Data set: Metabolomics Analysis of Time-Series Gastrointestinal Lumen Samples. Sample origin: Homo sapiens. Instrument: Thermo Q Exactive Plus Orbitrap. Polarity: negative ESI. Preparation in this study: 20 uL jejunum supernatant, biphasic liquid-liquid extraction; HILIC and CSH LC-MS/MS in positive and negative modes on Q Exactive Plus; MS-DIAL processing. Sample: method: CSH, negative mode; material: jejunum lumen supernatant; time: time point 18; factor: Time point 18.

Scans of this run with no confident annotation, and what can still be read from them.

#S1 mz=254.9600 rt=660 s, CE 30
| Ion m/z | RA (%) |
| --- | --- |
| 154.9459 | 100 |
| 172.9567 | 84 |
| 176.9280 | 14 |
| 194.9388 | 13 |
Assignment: Reads as inorganic or metal-containing ion. (p = 0.80) The spectrum may be mixed.

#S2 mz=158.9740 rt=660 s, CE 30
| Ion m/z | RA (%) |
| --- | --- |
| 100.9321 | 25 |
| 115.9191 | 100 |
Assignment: Reads as inorganic or metal-containing ion. (p = 0.80)

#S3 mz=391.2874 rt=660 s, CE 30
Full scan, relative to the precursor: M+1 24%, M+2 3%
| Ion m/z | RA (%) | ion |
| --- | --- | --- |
| 201.0100 | 19 |  |
| 236.2551 | 16 |  |
| 331.2653 | 100 | C19H39O2S- (C2H4O2 lost) |
Assignment: Ion formula probably C21H43O4S-. (p = 0.72).
Chance of each structure for C21H44O4S [M-H]-: 3-octadecylsulfonylpropane-1,2-diol, CCCCCCCCCCCCCCCCCCS(=O)(=O)CC(O)CO 22% | other 78%

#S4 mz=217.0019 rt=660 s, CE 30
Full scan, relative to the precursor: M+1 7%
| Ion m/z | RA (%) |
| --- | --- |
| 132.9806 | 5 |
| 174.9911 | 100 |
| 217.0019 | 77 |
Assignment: Formula candidates: C6H6N2O5P- (73% of fragment height). Neutral losses: C2H2O to 174.9911.

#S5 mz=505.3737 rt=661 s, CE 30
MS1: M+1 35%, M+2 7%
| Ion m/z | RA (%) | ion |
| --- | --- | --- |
| 101.9578 | 5 |  |
| 134.8453 | 5 |  |
| 151.1177 | 6 |  |
| 176.9867 | 21 |  |
| 199.2212 | 7 |  |
| 205.2233 | 5 |  |
| 258.9909 | 5 |  |
| 313.2537 | 7 |  |
| 331.2684 | 8 |  |
| 445.3528 | 100 | C25H49O6- (C2H4O2 lost) |
Assignment: Ion formula probably C27H53O8-. This scan alone may not settle the call. (p = 0.89)

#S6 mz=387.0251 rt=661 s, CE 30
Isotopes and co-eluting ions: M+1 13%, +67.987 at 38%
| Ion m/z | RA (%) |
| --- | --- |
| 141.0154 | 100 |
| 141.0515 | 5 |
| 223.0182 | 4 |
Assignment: Probably not a sample metabolite as such: salt cluster ion, C10H15O10Na4-. (p = 0.79)

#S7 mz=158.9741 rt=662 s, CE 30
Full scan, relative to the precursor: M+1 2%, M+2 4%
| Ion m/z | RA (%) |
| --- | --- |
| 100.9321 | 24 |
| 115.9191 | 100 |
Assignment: Reads as inorganic or metal-containing ion. (p = 0.80)

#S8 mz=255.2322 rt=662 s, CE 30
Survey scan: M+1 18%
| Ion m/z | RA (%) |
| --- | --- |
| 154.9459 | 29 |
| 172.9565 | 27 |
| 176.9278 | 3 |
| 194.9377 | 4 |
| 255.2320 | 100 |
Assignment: The ion is C16H31O2-.

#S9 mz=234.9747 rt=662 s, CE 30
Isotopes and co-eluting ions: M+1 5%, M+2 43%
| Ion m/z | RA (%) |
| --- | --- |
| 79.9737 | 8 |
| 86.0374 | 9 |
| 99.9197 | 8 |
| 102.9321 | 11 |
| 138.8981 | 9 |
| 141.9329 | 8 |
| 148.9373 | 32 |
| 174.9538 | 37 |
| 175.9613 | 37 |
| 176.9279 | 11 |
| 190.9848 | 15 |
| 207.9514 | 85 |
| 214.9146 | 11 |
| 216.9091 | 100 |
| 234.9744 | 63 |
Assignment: Reads as inorganic or metal-containing ion. (p = 0.80)

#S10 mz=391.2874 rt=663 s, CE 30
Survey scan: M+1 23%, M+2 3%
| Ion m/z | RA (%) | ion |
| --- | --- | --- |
| 70.9588 | 14 |  |
| 138.9735 | 13 |  |
| 331.2669 | 100 | C19H39O2S- (C2H4O2 lost) |
Assignment: Ion formula probably C21H43O4S-. This scan alone may not settle the call. (p = 0.70).
Chance of each structure for C21H44O4S [M-H]-: 3-octadecylsulfonylpropane-1,2-diol, CCCCCCCCCCCCCCCCCCS(=O)(=O)CC(O)CO 14% | other 86%

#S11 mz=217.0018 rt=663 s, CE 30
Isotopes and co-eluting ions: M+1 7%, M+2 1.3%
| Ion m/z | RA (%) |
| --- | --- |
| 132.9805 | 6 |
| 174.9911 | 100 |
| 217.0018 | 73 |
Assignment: Formula candidates: C6H6N2O5P- (82% of fragment height). Neutral losses: C2H2O to 174.9911.

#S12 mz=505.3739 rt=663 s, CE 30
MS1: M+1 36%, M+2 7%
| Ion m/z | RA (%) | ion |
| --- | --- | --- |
| 176.9869 | 13 |  |
| 203.0170 | 11 |  |
| 227.9716 | 7 |  |
| 258.9882 | 6 |  |
| 327.2916 | 6 |  |
| 331.2666 | 24 |  |
| 445.3526 | 100 | C25H49O6- (C2H4O2 lost) |
Assignment: Ion formula probably C27H53O8-. This scan alone may not settle the call. (p = 0.89)

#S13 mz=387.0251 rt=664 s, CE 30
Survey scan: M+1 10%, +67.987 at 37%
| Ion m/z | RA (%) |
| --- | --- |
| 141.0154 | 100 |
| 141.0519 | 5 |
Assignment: Probably not a sample metabolite as such: salt cluster ion, C10H15O10Na4-. (p = 0.79)

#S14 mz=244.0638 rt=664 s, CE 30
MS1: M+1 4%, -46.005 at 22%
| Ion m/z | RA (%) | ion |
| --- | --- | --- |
| 166.0320 | 9 | C8H8NOS- (C2H6O3 lost) |
| 184.0421 | 100 | C8H10NO2S- (C2H4O2 lost) |
Assignment: Ion formula probably C10H14NO4S-. This scan alone may not settle the call. (p = 0.84)

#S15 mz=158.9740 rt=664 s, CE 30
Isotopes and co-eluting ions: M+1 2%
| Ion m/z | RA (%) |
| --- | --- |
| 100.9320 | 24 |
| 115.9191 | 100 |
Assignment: Reads as inorganic or metal-containing ion. (p = 0.80)

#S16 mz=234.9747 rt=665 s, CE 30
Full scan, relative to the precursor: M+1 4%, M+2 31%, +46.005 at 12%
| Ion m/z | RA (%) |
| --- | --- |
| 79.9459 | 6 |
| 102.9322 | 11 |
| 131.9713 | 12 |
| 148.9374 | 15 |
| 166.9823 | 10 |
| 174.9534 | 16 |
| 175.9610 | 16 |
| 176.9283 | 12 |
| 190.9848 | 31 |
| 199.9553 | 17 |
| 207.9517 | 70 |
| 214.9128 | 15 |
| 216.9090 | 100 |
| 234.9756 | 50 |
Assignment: Reads as inorganic or metal-containing ion. (p = 0.80)
